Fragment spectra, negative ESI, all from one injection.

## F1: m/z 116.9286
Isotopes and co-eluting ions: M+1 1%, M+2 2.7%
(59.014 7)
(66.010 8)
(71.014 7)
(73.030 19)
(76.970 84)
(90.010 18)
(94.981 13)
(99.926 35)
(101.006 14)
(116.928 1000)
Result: Unassigned. Observed at 61 s. CE 30.

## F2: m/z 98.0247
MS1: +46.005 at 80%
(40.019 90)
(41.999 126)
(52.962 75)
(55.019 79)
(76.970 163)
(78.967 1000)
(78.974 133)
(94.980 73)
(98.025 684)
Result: Ion formula probably C4H4NO2-. Observed at 53 s. CE 30.

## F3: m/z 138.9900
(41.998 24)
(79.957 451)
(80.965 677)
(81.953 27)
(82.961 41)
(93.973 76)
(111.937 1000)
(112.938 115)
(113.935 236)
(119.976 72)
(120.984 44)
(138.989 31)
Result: Reads as inorganic or metal-containing ion. (p = 0.80) The spectrum may be mixed. Observed at 61 s. CE 30.

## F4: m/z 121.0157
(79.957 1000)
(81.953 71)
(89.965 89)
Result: Reads as inorganic or metal-containing ion. (p = 0.65) The spectrum may be mixed. Observed at 65 s. CE 30.

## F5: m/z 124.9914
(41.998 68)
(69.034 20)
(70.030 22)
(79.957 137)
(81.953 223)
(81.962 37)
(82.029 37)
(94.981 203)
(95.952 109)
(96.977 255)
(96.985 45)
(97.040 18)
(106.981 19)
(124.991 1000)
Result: Ion C2H5O4S-, likely [M-H]- of C2H6O4S; structure open. The spectrum may be mixed. Observed at 63 s. CE 30.

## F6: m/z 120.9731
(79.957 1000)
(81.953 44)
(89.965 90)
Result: Reads as inorganic or metal-containing ion. (p = 0.80) The spectrum may be mixed. Observed at 65 s. CE 30.

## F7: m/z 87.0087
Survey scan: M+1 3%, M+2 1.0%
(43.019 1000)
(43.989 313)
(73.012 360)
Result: The ion is C3H3O3-. (p = 1.00). Observed at 66 s. CE 30.
Peaks: m/z 43.019 C2H3O- loss of CO2

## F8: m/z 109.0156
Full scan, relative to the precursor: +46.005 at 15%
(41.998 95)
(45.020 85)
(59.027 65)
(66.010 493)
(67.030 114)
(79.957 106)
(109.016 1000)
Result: Ion C3HN4O-, likely [M-H]- of C3H2N4O; structure open. A better scan would help confirm this. (p = 0.84). Observed at 53 s. CE 30.
Peaks: m/z 109.016 C3HN4O- (precursor); m/z 41.998 CNO- loss of C2HN3

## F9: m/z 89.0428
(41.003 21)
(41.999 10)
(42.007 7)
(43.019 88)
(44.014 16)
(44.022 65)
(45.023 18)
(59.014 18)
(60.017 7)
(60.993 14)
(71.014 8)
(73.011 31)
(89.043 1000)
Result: Ion formula probably C4H9S-. The spectrum may be mixed. Observed at 60 s. CE 30.

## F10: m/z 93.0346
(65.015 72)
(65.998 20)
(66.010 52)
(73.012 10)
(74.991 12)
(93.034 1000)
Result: Ion formula probably C6H5O-. May be an in-source fragment. The spectrum may be mixed. Observed at 65 s. CE 30.

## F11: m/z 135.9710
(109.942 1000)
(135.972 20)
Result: The ion is C2H2NO4S-. Another ion of the same compound would help confirm this. The spectrum may be mixed. Observed at 60 s. CE 30.

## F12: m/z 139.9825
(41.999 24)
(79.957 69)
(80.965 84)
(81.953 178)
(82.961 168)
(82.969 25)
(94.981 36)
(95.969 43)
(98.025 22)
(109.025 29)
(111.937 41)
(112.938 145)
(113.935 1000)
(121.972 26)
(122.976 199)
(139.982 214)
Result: Reads as inorganic or metal-containing ion. (p = 0.80) The spectrum may be mixed. Observed at 59 s. CE 30.

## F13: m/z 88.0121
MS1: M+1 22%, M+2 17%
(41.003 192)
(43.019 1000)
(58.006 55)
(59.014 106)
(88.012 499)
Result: Ion C3H3O3-, likely [M-H]- of C3H4O3; structure open. The selected precursor is its M+1 isotope peak. (p = 0.92). Observed at 59 s. CE 30.

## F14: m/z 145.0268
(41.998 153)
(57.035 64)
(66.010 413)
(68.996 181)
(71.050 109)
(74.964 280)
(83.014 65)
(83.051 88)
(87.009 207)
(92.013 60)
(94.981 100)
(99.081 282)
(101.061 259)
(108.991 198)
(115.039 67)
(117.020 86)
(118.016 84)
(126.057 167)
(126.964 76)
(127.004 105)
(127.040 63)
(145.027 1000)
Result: Small ions: 87.009 C3H3O3-, 83.014 C4H3O2-, 57.035 C3H5O-. The spectrum may be mixed. Observed at 56 s. CE 30.

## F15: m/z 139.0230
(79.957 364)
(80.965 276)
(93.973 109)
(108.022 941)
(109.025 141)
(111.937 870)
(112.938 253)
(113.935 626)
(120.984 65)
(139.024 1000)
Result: Reads as inorganic or metal-containing ion. (p = 0.65) The spectrum may be mixed. Observed at 58 s. CE 30.

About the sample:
MS platform: Thermo Orbitrap Exploris 120
Study design: Untargeted metabolomics of wild-type and CRISPR TIGAR-knockout HT-29 Cl.16E goblet-like colon cells grown in bicarbonate-free DMEM with dialyzed serum. The design compares knockout with wild type, three biological replicates each, to see effects on the pentose phosphate pathway.
This injection: run type: pooled QC; material: Tumor cells; chromatography: HILIC; ACQUITY UPLC BEH Amide (150 x 2.1 mm, 1.7 μm)
Project: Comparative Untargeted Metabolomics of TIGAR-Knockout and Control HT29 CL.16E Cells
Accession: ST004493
